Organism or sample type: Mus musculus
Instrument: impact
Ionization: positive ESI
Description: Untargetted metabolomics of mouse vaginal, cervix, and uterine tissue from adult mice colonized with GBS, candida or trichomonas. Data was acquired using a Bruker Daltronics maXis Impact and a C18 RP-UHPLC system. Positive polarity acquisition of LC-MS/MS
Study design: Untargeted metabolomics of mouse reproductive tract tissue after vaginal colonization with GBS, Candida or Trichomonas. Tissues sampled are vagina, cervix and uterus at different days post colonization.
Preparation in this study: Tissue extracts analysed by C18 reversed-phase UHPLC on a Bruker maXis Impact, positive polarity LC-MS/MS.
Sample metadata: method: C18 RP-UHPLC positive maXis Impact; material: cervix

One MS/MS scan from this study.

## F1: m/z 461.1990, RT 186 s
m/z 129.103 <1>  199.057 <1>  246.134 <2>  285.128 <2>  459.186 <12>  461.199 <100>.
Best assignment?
Tentative formulas, best first: C16H33N2O13+ (score 0.18, explains 100%).
